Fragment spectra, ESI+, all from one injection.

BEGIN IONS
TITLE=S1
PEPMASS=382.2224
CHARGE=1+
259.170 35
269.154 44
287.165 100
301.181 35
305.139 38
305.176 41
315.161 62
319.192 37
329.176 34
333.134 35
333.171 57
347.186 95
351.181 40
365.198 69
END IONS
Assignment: C20H32NO6+; most likely C20H28O6 as [M+NH4]+. No structure assigned. RT 8.3 min.

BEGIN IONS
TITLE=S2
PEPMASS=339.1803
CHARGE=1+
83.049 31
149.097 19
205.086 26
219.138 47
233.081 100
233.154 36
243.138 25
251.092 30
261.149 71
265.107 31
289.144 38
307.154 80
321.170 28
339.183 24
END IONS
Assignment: C18H27O6+; most likely C18H26O6 as [M+H]+. No structure assigned. Confidence 0.97. RT 8.3 min.
Annotated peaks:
- 83.049: C5H7O+
- 149.097: C10H13O+
- 205.086: C12H13O3+
- 219.138: C14H19O2+
- 233.154: C15H21O2+
- 243.138: C16H19O2+
- 251.092: C13H15O5+
- 261.149: C16H21O3+
- 265.107: C14H17O5+
- 289.144: C17H21O4+
- 307.154: C17H23O5+
- 321.170: C18H25O5+
- 339.183: C18H27O6+ (precursor)

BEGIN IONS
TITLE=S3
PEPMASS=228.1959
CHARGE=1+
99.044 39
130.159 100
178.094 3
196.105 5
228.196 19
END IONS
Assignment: C13H26NO2+; most likely C13H25NO2 as [M+H]+. No structure assigned. Confidence 0.90. RT 8.3 min.
Annotated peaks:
- 99.044: C5H7O2+
- 130.159: C8H20N+
- 228.196: C13H26NO2+ (precursor)
Possible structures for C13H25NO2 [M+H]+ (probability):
- N-octyl-4-oxopentanamide, CCCCCCCCNC(=O)CCC(C)=O, p=0.35
- other, p=0.65

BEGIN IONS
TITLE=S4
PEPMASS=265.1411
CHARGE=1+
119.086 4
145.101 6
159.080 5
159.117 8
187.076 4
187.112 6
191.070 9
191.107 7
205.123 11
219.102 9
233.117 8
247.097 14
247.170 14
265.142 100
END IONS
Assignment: No formula scored well. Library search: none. RT 8.5 min.

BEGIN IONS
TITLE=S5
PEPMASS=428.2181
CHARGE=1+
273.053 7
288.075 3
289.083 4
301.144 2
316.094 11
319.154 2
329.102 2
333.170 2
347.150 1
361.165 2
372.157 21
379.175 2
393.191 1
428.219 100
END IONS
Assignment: Precursor loses C4H8 to 372.157. Ranked ion formulas (unconfirmed): C23H30N3O5+, score 0.71. If right, neutral C23H29N3O5, [M+H]+. If C23H30N3O5+: fragment formulas: 372.157 C19H22N3O5+, 333.170 C19H25O5+, 319.154 C18H23O5+, 316.094 C15H14N3O5+, 301.144 C18H21O4+, 289.083 C14H13N2O5+. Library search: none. RT 8.4 min.

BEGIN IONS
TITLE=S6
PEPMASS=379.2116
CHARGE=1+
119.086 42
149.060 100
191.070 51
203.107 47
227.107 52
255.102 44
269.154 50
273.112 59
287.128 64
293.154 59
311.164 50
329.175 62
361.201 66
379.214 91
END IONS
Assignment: C21H31O6+; most likely C21H30O6 as [M+H]+. No structure assigned. Confidence 0.88. RT 8.3 min.
Annotated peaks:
- 119.086: C9H11+
- 149.060: C9H9O2+
- 191.070: C11H11O3+
- 203.107: C13H15O2+
- 269.154: C18H21O2+
- 293.154: C20H21O2+
- 311.164: C20H23O3+
- 329.175: C20H25O4+
- 361.201: C21H29O5+
- 379.214: C21H31O6+ (precursor)

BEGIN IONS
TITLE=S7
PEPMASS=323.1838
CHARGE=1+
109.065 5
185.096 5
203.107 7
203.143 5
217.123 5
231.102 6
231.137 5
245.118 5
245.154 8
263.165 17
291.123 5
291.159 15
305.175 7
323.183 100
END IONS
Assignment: By mass alone: 109.065 C7H9O+. No formula scored well. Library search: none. RT 8.4 min.

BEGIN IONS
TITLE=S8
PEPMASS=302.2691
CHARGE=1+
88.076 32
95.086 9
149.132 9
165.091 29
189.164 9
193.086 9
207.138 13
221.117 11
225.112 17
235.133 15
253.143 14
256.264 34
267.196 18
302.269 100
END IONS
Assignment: C17H36NO3+; most likely C17H35NO3 as [M+H]+. No structure assigned. RT 8.4 min.

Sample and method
Mass spectrometer: Q Exactive
Preparation in this study: Dissolved organic matter, solid-phase extracted (PPL); LC-MS/MS on Q Exactive, positive mode.
Sample metadata: material: dissolved organic matter; method: Q Exactive, positive mode, MS2
Dataset: DOM Interlab-LCMS Lab1
Tags: DOM, Interlab compariso
